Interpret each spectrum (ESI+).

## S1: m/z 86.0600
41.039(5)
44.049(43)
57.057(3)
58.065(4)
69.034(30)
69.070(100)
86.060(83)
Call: The ion is C4H8NO+. Possibly formed in the source.

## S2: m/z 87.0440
43.018(12) <C2H3O+>
45.034(17) <C2H5O+>
68.982(2)
69.034(1) <C4H5O+>
70.037(2)
87.044(100) <C4H7O2+ precursor>
Call: The ion is C4H7O2+.
Chance of each structure for C4H8O3 [M+H-H2O]+: 3-hydroxybutyric acid, CC(O)CC(=O)O: 0.22; none of these: 0.78

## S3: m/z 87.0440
43.018(13) <C2H3O+>
45.034(17) <C2H5O+>
70.037(2)
87.044(100) <C4H7O2+ precursor>
Call: The ion is C4H7O2+.
Chance of each structure for C4H8O3 [M+H-H2O]+: 3-hydroxybutyric acid, CC(O)CC(=O)O: 0.22; none of these: 0.78

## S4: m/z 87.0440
43.018(13) <C2H3O+>
45.034(17) <C2H5O+>
70.037(2)
87.044(100) <C4H7O2+ precursor>
Call: The ion is C4H7O2+.
Chance of each structure for C4H8O3 [M+H-H2O]+: 3-hydroxybutyric acid, CC(O)CC(=O)O: 0.22; none of these: 0.78

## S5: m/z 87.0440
43.018(15) <C2H3O+>
44.049(4)
45.034(18) <C2H5O+>
70.073(11)
87.044(100) <C4H7O2+ precursor>
Call: Likely formula C4H6O2 ([M+H]+, ion C4H7O2+).

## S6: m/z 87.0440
43.018(13) <C2H3O+>
45.034(17) <C2H5O+>
70.037(3)
87.044(100) <C4H7O2+ precursor>
Call: The ion is C4H7O2+.
Chance of each structure for C4H8O3 [M+H-H2O]+: 3-hydroxybutyric acid, CC(O)CC(=O)O: 0.22; none of these: 0.78

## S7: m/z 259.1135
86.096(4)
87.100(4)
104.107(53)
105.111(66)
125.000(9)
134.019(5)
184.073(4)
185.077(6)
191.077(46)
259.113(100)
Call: The ion is C8H21NO6P+. The selected precursor is its M+1 isotope peak.

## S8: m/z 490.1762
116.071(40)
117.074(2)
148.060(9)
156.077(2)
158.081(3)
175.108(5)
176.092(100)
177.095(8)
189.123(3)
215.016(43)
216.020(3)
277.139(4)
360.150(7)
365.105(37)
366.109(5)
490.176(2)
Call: Low-mass fragments fit 148.060 C5H10NO4+, 116.071 C5H10NO2+. No confident formula. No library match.

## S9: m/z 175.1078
86.060(5) <C4H8NO+>
87.044(8) <C4H7O2+>
90.055(4)
104.071(39) <C4H10NO2+>
112.076(3)
115.048(11)
116.071(100) <C5H10NO2+>
117.074(5)
118.086(29) <C5H12NO2+>
122.084(2)
130.086(5) <C6H12NO2+>
138.053(5)
141.047(2)
147.076(4)
148.060(22)
156.077(5)
157.061(3)
158.081(9) <C7H12NO3+>
175.108(13) <C7H15N2O3+ precursor>
Call: Likely formula C7H14N2O3 ([M+H]+, ion C7H15N2O3+). Likely class: Carboxylic acids and derivatives.

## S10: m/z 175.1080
46.065(3)
60.056(100)
68.997(4) <C3HO2+>
70.065(99) <C4H8N+>
72.081(8) <C4H10N+>
84.045(5) <C4H6NO+>
85.029(4) <C4H5O2+>
111.008(8)
112.076(89) <C6H10NO+>
113.071(3)
114.103(3)
115.087(26) <C5H11N2O+>
116.071(81) <C5H10NO2+>
129.018(38)
129.103(4)
130.050(9) <C5H8NO3+>
130.087(78) <C6H12NO2+>
130.098(29)
131.034(2)
139.003(21)
139.087(3)
147.029(5)
157.014(16)
157.097(8) <C7H13N2O2+>
157.109(7)
158.081(58) <C7H12NO3+>
158.094(20)
159.077(4)
Call: The ion is C7H15N2O3+. Likely class: Carboxylic acids and derivatives.
Chance of each structure for C7H14N2O3 [M+H]+: N-Alpha-Acetyl-Ornithine, CC(=O)NC(CCCN)C(=O)O: 0.20; Glutamine, N-ethyl-, CCNC(CCC(N)=O)C(=O)O: 0.03; none of these: 0.77

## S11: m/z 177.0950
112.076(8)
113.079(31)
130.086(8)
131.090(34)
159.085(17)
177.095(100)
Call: The ion is C7H14NO4+. The selected precursor is its M+1 isotope peak.

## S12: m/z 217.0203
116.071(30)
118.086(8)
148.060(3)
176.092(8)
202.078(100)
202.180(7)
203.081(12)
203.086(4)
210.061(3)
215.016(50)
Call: No confident formula. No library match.

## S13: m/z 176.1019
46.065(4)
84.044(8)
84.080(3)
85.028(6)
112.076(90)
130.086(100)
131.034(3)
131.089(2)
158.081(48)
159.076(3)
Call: Low-mass fragments fit 130.086 C6H12NO2+, 85.028 C4H5O2+, 84.044 C4H6NO+. No confident formula. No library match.

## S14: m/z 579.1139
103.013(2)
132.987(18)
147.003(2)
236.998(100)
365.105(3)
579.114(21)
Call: Ranked ion formulas (unconfirmed): C19H32O16PS+ (88% of fragment height). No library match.

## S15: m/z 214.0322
141.000(23)
158.027(30)
169.011(17) <C5H6NaO5+>
197.006(37) <C6H6NaO6+>
214.032(100) <C6H9NNaO6+ precursor>
Call: Ion formula probably C6H9NNaO6+. Likely class: Carboxylic acids and derivatives.
Chance of each structure for C6H9NO6 [M+Na]+: 3-carbamoyl-3-hydroxypentanedioic acid, NC(=O)C(O)(CC(=O)O)CC(=O)O: 0.11; 1-aminopropane-1,2,3-tricarboxylic acid, NC(C(=O)O)C(CC(=O)O)C(=O)O: 0.08; none of these: 0.81

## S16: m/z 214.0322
70.065(13)
141.000(14)
158.027(16)
169.011(9) <C5H6NaO5+>
197.006(31) <C6H6NaO6+>
214.032(100) <C6H9NNaO6+ precursor>
Call: Ion formula probably C6H9NNaO6+. Likely class: Carboxylic acids and derivatives.
Chance of each structure for C6H9NO6 [M+Na]+: 3-carbamoyl-3-hydroxypentanedioic acid, NC(=O)C(O)(CC(=O)O)CC(=O)O: 0.11; 1-aminopropane-1,2,3-tricarboxylic acid, NC(C(=O)O)C(CC(=O)O)C(=O)O: 0.08; none of these: 0.81
